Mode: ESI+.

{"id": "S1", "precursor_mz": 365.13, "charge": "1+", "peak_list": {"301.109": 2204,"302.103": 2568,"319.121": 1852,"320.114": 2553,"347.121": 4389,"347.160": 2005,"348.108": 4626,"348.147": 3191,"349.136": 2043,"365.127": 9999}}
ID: Likely metal adduct ion. Eluted at 3.1 min.

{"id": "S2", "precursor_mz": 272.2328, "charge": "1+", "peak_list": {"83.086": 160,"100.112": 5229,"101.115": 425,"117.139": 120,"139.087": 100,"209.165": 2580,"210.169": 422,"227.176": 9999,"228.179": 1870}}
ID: By mass alone: 100.112 C6H14N+. Eluted at 3.0 min.

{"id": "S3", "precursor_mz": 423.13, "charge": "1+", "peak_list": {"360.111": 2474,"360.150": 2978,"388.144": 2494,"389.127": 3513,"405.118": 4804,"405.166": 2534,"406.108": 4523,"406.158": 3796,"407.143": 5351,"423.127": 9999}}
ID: No annotation. Eluted at 2.9 min.

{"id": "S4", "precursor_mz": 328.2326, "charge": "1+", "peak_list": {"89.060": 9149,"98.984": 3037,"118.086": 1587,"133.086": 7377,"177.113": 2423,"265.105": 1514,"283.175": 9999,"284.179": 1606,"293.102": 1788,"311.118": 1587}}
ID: By mass alone: 118.086 C5H12NO2+, 89.060 C4H9O2+. Eluted at 2.9 min.

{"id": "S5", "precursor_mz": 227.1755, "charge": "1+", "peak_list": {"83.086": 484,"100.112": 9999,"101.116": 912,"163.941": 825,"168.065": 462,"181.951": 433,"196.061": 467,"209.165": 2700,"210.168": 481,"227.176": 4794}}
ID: By mass alone: 100.112 C6H14N+. Eluted at 3.1 min.

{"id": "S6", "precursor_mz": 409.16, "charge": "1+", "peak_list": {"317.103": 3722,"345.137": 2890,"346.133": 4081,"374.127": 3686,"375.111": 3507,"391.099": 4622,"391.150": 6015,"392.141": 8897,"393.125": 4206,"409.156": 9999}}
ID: Not annotated. Eluted at 2.9 min.

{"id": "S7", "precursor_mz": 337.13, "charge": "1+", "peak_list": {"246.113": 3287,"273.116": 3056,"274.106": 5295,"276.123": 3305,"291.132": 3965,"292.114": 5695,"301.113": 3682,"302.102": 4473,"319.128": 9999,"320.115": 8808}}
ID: No annotation. Eluted at 2.9 min.

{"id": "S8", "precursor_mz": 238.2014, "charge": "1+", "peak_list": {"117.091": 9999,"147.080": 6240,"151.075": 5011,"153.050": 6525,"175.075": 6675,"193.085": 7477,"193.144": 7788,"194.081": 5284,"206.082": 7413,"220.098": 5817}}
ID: No confident match or formula. Eluted at 3.1 min.

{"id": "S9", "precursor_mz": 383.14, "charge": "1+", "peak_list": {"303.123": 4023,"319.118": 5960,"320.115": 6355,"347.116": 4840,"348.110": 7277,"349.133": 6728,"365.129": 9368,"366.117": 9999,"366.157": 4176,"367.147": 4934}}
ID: Likely metal adduct ion. Eluted at 3.0 min.

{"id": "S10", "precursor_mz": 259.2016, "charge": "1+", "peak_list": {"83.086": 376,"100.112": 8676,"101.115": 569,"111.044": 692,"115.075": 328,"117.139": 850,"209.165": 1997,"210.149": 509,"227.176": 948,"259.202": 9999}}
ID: By mass alone: 117.139 C6H17N2+, 100.112 C6H14N+. Eluted at 3.2 min.

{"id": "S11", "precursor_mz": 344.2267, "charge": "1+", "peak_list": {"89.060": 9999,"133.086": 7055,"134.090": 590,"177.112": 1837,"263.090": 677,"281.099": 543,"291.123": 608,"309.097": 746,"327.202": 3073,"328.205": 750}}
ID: By mass alone: 89.060 C4H9O2+. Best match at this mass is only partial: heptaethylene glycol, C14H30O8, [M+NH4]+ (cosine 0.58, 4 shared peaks). Eluted at 3.0 min.

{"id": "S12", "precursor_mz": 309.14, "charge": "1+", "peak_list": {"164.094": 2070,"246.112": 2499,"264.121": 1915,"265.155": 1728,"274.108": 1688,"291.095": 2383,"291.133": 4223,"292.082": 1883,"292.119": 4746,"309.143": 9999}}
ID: Likely calcium adduct ion: CaC12H29O4S+. Eluted at 3.1 min.

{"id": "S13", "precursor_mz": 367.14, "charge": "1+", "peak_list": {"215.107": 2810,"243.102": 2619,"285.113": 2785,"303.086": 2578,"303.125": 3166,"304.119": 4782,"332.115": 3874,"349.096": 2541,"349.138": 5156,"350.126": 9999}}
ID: No annotation. Eluted at 2.9 min.

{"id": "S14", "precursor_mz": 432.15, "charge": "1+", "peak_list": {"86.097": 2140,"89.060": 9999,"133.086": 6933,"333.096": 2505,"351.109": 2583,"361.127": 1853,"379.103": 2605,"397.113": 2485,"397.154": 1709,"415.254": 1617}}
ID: By mass alone: 89.060 C4H9O2+, 86.097 C5H12N+. Eluted at 3.1 min.

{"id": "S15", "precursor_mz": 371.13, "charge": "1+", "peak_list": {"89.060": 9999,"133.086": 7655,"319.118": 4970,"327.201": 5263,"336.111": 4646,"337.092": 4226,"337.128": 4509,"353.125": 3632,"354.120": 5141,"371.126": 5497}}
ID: By mass alone: 89.060 C4H9O2+. Eluted at 3.0 min.

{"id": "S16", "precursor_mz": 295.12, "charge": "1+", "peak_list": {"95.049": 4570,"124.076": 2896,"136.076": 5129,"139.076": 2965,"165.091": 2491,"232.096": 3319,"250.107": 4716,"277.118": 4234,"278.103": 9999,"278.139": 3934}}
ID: Likely calcium adduct ion: CaC12H21N3O3+. Eluted at 3.0 min.

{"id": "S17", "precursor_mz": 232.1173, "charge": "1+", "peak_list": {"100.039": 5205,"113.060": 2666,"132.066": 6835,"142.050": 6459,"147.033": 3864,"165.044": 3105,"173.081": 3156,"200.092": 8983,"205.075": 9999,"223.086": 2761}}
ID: By mass alone: 142.050 C6H8NO3+, 132.066 C5H10NO3+, 100.039 C4H6NO2+. Eluted at 3.1 min.

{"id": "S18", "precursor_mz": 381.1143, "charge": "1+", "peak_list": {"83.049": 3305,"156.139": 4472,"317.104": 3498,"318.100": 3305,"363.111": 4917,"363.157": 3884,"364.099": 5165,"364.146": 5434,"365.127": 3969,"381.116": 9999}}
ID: Not annotated. Eluted at 2.9 min.

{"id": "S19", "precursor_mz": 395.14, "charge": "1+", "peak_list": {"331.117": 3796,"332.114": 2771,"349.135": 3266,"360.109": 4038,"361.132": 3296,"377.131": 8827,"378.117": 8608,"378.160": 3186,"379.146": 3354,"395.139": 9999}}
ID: Likely calcium adduct ion: CaC13H29N3O6S+. Eluted at 2.9 min.

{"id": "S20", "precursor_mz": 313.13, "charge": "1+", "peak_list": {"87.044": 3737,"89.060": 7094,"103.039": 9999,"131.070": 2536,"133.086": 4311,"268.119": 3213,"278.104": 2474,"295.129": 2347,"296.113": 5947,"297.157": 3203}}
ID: By mass alone: 103.039 C4H7O3+, 89.060 C4H9O2+, 87.044 C4H7O2+. Eluted at 3.0 min.

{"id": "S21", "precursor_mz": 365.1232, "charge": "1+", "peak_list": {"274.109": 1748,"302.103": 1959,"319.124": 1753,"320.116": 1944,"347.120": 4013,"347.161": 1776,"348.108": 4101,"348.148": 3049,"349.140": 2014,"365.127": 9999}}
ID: Unassigned. Eluted at 3.0 min.

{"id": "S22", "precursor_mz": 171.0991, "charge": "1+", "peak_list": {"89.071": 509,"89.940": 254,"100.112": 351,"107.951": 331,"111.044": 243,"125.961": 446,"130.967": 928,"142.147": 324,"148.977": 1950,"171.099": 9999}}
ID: Not annotated. Eluted at 2.9 min.

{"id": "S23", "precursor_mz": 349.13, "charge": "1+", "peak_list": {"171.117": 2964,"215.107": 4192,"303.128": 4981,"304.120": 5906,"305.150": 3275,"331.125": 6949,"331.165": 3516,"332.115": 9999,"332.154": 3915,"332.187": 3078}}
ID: By mass alone: 171.117 C13H15+. Eluted at 3.0 min.

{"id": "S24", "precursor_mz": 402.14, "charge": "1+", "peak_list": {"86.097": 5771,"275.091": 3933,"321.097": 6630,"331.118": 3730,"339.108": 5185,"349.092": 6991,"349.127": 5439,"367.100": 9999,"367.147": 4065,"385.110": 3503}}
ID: By mass alone: 86.097 C5H12N+. Eluted at 2.9 min.

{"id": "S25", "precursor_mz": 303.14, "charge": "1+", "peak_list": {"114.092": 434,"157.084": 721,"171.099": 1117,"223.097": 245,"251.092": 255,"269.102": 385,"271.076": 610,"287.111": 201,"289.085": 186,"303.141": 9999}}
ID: Not annotated. Eluted at 3.1 min.

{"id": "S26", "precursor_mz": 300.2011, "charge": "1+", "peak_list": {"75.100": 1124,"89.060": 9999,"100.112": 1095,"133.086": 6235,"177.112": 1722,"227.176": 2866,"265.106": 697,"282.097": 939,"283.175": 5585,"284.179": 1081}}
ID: By mass alone: 100.112 C6H14N+, 89.060 C4H9O2+. Eluted at 3.0 min.

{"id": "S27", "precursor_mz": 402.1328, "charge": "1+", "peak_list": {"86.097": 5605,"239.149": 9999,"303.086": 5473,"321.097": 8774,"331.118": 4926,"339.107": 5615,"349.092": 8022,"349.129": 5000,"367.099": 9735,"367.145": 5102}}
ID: Likely metal adduct ion. Eluted at 3.0 min.

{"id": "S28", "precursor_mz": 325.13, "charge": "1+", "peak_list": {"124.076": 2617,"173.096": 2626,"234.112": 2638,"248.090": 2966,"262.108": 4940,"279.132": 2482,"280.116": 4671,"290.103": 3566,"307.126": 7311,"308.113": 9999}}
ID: Likely calcium adduct ion: CaC13H26O5Na+. Eluted at 3.1 min.

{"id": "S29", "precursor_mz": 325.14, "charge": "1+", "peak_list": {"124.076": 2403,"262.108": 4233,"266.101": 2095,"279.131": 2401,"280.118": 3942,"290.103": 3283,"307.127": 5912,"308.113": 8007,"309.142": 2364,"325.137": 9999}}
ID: Likely calcium adduct ion: CaC12H26N2O4Na+. Eluted at 3.0 min.

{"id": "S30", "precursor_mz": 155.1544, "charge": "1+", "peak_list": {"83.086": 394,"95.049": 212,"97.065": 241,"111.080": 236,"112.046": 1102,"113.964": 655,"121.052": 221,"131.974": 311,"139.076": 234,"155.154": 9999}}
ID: By mass alone: 83.086 C6H11+. Eluted at 3.0 min.

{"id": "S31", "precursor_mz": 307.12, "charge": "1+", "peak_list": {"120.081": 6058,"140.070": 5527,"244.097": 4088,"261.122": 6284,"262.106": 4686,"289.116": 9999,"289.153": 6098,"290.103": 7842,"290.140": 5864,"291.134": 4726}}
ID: Likely metal adduct ion. Eluted at 3.0 min.

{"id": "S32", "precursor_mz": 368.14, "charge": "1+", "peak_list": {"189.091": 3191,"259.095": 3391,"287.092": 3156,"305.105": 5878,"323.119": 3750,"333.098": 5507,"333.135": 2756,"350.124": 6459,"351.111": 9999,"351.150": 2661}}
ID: Not annotated. Eluted at 2.9 min.

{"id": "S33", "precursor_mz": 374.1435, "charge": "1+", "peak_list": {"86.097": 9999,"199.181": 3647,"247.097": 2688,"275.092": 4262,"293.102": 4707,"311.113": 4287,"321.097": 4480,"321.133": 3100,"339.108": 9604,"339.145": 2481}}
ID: By mass alone: 86.097 C5H12N+. Eluted at 3.1 min.

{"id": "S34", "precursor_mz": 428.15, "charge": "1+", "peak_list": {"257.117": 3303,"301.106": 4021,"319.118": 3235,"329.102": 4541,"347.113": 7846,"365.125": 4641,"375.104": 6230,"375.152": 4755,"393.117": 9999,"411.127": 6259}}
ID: No confident match or formula. Eluted at 3.1 min.

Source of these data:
Source given for the study: environmental samples
Acquired on: Q Exactive
Preparation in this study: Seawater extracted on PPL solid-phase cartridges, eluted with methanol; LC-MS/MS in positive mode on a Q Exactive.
Method: positive mode
Material: seawater dissolved organic matter
Extract: PPL solid-phase extraction
Study: Marine DOM Hawaii K-Bay Survey
Keywords: DOM, K-Bay, Hawaii, Environmental Metabolomics
